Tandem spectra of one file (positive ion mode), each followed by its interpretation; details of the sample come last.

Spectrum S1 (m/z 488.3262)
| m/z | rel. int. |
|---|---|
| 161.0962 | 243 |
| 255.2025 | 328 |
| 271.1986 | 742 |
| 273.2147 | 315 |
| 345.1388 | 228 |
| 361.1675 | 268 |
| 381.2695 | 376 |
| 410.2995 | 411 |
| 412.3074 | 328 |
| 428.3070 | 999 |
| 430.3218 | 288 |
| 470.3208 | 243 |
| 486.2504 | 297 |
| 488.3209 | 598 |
Precursor loses C2H4O2 to 428.3070. No formula scored well. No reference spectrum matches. tR 6.5 min.

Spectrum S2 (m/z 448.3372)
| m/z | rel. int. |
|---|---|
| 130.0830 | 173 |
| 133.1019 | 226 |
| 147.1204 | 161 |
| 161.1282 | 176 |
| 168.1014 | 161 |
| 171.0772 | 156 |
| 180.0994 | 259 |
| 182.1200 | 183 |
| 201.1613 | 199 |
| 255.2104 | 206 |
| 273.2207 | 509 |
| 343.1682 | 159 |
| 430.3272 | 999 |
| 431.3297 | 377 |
Best ion formula, uncertain: C27H46NO4+. Some main peaks are unassigned, so the spectrum may be mixed. tR 6.0 min.

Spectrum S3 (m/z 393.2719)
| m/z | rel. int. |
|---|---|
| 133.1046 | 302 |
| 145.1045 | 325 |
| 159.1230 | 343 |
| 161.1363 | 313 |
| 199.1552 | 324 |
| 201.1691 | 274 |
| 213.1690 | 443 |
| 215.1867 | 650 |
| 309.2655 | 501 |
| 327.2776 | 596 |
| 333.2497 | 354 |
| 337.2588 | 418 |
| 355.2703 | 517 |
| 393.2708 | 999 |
Precursor loses C2H4O2 to 333.2497. No formula scored well. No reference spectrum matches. tR 7.5 min.

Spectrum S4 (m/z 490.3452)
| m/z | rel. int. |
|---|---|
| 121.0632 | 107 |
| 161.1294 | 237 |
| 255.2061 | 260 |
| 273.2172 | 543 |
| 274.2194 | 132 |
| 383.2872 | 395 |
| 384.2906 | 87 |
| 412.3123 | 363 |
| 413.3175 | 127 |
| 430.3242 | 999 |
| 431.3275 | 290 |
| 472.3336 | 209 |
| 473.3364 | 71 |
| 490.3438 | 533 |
Precursor loses H2O to 472.3336, C2H4O2 to 430.3242. No formula scored well. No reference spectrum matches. tR 6.2 min.

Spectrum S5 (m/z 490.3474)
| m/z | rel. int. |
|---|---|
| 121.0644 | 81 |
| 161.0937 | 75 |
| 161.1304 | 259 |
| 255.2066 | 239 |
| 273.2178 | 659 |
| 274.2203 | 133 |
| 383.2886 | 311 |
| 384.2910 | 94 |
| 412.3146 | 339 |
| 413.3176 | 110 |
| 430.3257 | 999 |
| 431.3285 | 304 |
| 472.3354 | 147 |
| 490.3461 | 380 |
Best ion formula, uncertain: C29H48NO5+. A better scan would help confirm this. Some main peaks are unassigned, so the spectrum may be mixed. tR 6.2 min.

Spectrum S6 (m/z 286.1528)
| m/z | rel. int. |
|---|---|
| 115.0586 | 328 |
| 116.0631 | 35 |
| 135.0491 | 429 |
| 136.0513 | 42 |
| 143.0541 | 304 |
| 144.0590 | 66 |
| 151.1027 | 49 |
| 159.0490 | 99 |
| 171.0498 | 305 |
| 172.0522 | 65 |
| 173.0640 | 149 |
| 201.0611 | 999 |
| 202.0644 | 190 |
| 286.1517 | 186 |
Best ion formula, uncertain: C16H20N3O2+. A better scan would help confirm this. Some main peaks are unassigned, so the spectrum may be mixed. tR 7.6 min.

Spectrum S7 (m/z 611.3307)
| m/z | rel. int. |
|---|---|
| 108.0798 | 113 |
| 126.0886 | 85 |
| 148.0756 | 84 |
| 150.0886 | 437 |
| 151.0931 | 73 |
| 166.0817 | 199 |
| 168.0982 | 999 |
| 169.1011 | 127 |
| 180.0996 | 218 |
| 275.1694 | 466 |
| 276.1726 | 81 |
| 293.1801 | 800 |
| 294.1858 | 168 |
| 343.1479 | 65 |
Best ion formula, uncertain: C33H45N4O7+. What was isolated is the M+2 isotope of that ion. Confidence 0.58. tR 6.4 min.

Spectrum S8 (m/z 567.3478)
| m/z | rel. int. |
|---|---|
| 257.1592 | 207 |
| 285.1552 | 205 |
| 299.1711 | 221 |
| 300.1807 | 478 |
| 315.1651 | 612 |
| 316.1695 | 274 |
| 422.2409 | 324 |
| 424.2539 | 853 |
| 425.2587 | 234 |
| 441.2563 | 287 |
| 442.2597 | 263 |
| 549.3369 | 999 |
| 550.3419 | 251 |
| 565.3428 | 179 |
Precursor loses H2O to 549.3369. No formula scored well. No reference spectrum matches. tR 5.9 min.

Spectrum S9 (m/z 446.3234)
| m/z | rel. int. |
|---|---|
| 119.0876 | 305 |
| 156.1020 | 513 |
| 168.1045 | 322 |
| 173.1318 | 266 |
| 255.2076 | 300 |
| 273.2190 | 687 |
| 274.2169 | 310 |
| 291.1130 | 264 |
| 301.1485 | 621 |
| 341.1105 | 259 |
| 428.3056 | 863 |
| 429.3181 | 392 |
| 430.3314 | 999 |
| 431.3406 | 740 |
Best ion formula, uncertain: C27H44NO4+. A better scan would help confirm this. Some main peaks are unassigned, so the spectrum may be mixed. tR 5.9 min.

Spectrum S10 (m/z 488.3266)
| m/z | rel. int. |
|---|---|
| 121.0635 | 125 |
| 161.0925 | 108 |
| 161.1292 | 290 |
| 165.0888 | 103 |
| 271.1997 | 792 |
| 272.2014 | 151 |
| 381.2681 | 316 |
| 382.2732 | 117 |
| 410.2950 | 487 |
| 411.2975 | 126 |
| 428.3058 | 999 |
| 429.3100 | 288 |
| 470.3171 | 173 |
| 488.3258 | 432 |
Precursor loses H2O to 470.3171, C2H4O2 to 428.3058. No formula scored well. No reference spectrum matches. tR 6.5 min.

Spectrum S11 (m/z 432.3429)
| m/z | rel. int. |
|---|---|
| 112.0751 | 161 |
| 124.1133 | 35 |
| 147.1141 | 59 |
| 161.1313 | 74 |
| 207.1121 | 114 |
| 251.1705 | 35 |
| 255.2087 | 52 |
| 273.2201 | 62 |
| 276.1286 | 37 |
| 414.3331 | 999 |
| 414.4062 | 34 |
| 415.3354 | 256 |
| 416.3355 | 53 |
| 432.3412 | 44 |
Tentatively CC1CNC2C(C)C3C(CC4C5CCC6CC(O)CCC6(C)C5CCC43C)OC2(O)C1 or a related isomer (C27H45NO3, [M+H]+). Likely class: Steroids and steroid derivatives. A better scan would help confirm this. Confidence 0.50. tR 6.0 min.
Assigned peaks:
- 112.0751 = C6H10NO+
- 161.1313 = C12H17+
- 255.2087 = C19H27+
- 273.2201 = C19H29O+
- 414.3331 = C27H44NO2+ (H2O lost)
Ranked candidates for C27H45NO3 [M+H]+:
- CC1CNC2C(C)C3C(CC4C5CCC6CC(O)CCC6(C)C5CCC43C)OC2(O)C1: 0.32
- CC1CNC2(CC1O)OC1CC3C4CCC5CC(O)CCC5(C)C4CCC3(C)C1C2C: 0.05
- Peimine, CC1CCC2N(C1)CC1C3CC4C(CC(O)C5CC(O)CCC54C)C3CCC1C2(C)O: 0.03
- none of these: 0.60

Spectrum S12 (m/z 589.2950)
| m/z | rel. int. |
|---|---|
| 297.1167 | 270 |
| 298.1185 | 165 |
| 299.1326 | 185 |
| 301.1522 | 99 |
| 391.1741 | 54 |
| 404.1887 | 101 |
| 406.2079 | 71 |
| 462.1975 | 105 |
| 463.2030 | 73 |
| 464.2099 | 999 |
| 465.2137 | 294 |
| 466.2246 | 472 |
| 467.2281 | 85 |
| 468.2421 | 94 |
C33H41N4O6+; most likely C33H40N4O6 as [M+H]+. No structure assigned. Likely class: Tetrapyrroles and derivatives. Confidence 0.74. tR 6.1 min.
Assigned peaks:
- 298.1185 = C16H16N3O3+
- 391.1741 = C22H23N4O3+
- 404.1887 = C25H26NO4+
- 462.1975 = C26H28N3O5+
- 464.2099 = C27H30NO6+
- 466.2246 = C27H32NO6+
- 468.2421 = C27H34NO6+
Ranked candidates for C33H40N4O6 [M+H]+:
- CCC1=C(C)C(C=c2[nH]c(=Cc3[nH]c(CC4NC(=O)C(C)=C4CC)c(C)c3CCC(=O)O)c(CCC(=O)O)c2C)=NC1=O: 0.44
- none of these: 0.56

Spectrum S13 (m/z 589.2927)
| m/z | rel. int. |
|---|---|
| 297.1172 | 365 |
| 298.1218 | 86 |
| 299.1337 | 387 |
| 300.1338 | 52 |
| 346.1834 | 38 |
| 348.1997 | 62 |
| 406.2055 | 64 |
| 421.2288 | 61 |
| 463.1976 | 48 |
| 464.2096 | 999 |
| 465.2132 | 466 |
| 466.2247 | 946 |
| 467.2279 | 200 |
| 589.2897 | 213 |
Tentative formulas, best first: C34H41N2O7+ 0.12. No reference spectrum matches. tR 6.1 min.

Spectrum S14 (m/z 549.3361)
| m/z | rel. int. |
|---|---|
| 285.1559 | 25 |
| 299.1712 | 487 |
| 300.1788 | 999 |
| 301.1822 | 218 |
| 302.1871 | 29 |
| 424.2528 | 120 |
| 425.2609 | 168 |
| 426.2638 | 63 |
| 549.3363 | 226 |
Best ion formula, uncertain: C32H43N4O4+. What was isolated is the M+2 isotope of that ion. Confidence 0.56. tR 6.0 min.

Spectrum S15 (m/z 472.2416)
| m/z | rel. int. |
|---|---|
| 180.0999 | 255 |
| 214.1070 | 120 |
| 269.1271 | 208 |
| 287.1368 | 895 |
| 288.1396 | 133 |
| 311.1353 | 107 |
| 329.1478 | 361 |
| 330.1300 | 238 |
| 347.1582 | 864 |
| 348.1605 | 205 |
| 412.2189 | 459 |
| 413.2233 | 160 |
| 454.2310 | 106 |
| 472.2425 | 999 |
C25H34N3O6+; most likely C25H33N3O6 as [M+H]+. No structure assigned. Likely class: Tetrapyrroles and derivatives. Confidence 0.88. tR 5.8 min.
Assigned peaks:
- 214.1070 = C10H16NO4+
- 269.1271 = C16H17N2O2+
- 329.1478 = C18H21N2O4+
- 330.1300 = C18H20NO5+
- 347.1582 = C18H23N2O5+
- 412.2189 = C23H30N3O4+ (C2H4O2 lost)
- 454.2310 = C25H32N3O5+ (H2O lost)
- 472.2425 = precursor

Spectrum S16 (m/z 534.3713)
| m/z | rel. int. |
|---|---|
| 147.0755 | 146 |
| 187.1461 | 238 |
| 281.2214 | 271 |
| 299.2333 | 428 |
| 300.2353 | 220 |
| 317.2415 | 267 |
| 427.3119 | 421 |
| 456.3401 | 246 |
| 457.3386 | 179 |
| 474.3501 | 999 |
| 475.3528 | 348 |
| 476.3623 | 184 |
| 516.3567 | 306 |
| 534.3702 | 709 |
Precursor loses C2H4O2 to 474.3501. Tentative formulas, best first: C33H48N3O3+ 0.09. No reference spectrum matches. tR 6.2 min.

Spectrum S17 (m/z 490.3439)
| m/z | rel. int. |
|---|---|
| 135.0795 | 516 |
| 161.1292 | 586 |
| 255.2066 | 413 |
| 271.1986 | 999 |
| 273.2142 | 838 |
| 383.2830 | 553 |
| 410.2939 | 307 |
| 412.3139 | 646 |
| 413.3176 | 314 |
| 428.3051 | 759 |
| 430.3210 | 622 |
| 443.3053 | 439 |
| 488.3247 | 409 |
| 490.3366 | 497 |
Precursor loses C2H4O2 to 430.3210. No formula scored well. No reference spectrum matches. tR 6.4 min.

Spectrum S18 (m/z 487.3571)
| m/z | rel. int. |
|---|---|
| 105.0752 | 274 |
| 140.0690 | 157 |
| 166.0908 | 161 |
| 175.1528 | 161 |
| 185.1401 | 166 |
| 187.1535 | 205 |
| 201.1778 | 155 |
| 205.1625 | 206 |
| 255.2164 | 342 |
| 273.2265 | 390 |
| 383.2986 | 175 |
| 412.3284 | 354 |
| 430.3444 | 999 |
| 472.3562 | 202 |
Precursor loses C2H5NO2 to 412.3284. Tentative formulas, best first: C26H51N2O4S+ 0.20. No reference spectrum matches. tR 6.9 min.

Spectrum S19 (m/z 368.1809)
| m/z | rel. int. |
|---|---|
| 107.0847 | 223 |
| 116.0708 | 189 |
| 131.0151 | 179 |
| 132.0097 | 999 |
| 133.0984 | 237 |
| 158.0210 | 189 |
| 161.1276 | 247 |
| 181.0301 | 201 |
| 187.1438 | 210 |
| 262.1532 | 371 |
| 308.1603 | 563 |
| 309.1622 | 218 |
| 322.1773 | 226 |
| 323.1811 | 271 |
Best ion formula, uncertain: C22H26NO4+. A better scan would help confirm this. Some main peaks are unassigned, so the spectrum may be mixed. tR 6.6 min.

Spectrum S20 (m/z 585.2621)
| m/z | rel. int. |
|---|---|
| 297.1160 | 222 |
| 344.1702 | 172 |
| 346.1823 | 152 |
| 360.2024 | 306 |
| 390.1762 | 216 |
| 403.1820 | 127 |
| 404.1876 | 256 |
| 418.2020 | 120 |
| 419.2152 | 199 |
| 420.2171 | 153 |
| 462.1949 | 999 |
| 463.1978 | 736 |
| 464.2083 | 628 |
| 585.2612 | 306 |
Tentative formulas, best first: C22H41N4O14+ 0.35; C27H41N2O12+ 0.12. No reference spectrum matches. tR 6.2 min.

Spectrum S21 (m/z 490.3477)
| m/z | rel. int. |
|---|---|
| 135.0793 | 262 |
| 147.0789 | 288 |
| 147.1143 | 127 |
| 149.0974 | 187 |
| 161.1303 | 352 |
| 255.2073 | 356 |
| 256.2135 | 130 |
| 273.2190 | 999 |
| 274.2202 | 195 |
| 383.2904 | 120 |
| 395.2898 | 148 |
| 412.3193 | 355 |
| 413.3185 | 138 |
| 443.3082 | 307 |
Best ion formula, uncertain: C29H48NO5+. Another ion of the same compound would help confirm this. Confidence 0.63. tR 5.9 min.
Assigned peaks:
- 135.0793 = C9H11O+
- 147.0789 = C10H11O+
- 149.0974 = C10H13O+
- 273.2190 = C19H29O+
- 383.2904 = C26H39O2+
- 412.3193 = C27H42NO2+ (C2H6O3 lost)

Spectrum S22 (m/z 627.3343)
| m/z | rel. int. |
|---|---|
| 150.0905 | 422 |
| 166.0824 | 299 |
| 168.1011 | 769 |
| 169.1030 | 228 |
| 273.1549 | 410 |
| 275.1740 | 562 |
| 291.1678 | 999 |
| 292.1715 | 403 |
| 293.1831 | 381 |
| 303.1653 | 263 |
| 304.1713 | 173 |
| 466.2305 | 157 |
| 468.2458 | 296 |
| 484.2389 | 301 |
C33H47N4O8+; most likely C33H46N4O8 as [M+H]+. No structure assigned. Likely class: Tetrapyrroles and derivatives. Confidence 0.87. tR 6.0 min.
Assigned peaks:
- 150.0905 = C9H12NO+
- 166.0824 = C4H12N3O4+
- 168.1011 = C9H14NO2+
- 273.1549 = C11H21N4O4+
- 303.1653 = C12H23N4O5+
- 304.1713 = C21H22NO+
- 466.2305 = C26H32N3O5+
- 468.2458 = C26H34N3O5+

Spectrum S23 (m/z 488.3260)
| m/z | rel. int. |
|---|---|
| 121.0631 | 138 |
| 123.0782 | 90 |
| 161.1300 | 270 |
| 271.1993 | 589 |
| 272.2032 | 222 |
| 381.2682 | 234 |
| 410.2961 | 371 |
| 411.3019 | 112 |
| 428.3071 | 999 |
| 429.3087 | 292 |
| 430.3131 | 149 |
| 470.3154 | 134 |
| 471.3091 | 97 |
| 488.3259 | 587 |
Precursor loses H2O to 470.3154, C2H4O2 to 428.3071. No formula scored well. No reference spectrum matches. tR 6.5 min.

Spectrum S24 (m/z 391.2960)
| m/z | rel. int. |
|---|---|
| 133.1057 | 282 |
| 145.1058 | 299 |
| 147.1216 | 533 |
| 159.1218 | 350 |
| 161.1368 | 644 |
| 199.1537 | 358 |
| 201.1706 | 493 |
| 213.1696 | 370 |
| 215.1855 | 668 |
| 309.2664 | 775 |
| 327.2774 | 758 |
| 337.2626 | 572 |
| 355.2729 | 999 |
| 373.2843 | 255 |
Precursor loses H2O to 373.2843, 2 H2O to 355.2729, 3 H2O to 337.2626, CH2O2 + H2O to 327.2774. Tentative formulas, best first: C23H39N2O3+ 0.58. If right, neutral C23H38N2O3, [M+H]+. Under C23H39N2O3+: peaks explained: 373.2843 C23H37N2O2+, 355.2729 C23H35N2O+, 337.2626 C23H33N2+, 327.2774 C22H35N2+. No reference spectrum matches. tR 7.5 min.

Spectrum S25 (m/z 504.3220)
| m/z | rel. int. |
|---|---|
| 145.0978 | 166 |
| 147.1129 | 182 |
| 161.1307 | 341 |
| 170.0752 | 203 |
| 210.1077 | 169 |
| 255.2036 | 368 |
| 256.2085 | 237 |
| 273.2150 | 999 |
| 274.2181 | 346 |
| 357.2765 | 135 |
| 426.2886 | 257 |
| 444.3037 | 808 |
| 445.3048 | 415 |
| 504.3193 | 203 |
Precursor loses C2H4O2 to 444.3037. No formula scored well. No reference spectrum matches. tR 6.4 min.

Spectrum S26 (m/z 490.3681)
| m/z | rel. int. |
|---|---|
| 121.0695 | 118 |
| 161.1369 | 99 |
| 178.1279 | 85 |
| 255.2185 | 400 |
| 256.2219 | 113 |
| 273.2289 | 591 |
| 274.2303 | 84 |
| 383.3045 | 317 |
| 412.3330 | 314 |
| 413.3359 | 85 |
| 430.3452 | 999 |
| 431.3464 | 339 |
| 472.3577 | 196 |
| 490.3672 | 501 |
Precursor loses H2O to 472.3577, C2H4O2 to 430.3452. No formula scored well. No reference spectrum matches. tR 6.8 min.

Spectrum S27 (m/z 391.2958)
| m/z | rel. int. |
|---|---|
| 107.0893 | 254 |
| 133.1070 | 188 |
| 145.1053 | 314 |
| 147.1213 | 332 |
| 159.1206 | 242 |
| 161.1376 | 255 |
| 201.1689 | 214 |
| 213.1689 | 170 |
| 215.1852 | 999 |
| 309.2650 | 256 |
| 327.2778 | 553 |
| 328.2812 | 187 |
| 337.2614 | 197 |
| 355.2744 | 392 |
Precursor loses 2 H2O to 355.2744, 3 H2O to 337.2614, CH2O2 + H2O to 327.2778. No formula scored well. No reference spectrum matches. tR 7.4 min.

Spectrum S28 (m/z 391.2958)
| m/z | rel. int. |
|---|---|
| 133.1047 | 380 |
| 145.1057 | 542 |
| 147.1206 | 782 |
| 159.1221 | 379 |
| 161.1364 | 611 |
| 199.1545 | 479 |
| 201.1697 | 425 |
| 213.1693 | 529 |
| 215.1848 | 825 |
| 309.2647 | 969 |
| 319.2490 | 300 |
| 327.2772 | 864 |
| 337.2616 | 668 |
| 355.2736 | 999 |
Precursor loses 2 H2O to 355.2736, 3 H2O to 337.2616, CH2O2 + H2O to 327.2772. No formula scored well. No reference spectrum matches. tR 7.6 min.

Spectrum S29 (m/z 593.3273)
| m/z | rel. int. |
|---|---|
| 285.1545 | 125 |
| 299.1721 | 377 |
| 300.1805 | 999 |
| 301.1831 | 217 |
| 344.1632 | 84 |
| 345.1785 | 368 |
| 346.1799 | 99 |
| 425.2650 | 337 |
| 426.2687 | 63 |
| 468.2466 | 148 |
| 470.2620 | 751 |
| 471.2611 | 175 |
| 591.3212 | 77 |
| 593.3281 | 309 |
C33H45N4O6+; most likely C33H44N4O6 as [M+H]+. No structure assigned. Likely class: Tetrapyrroles and derivatives. Confidence 0.89. tR 5.8 min.
Assigned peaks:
- 285.1545 = C12H21N4O4+
- 300.1805 = C15H26NO5+
- 468.2466 = C26H34N3O5+
- 470.2620 = C26H36N3O5+
Ranked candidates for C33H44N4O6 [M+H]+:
- Urobilinogen, CCC1=C(C)C(Cc2[nH]c(Cc3[nH]c(CC4NC(=O)C(C)=C4CC)c(C)c3CCC(=O)O)c(CCC(=O)O)c2C)NC1=O: 0.49
- CCC=C(C)C(Cc1[nH]c(C=C2N=C(CC3NC(=O)C(C)=C3CC)C(C)=C2CCC(=O)O)c(CCC(=O)O)c1C)NC=O: 0.04
- none of these: 0.47

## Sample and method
Source: Homo sapiens
MS platform: maXis
Study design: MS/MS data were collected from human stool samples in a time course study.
Method: maXis instrument, MS/MS
Material: stool
Study: Human Stool Study from Human Stool
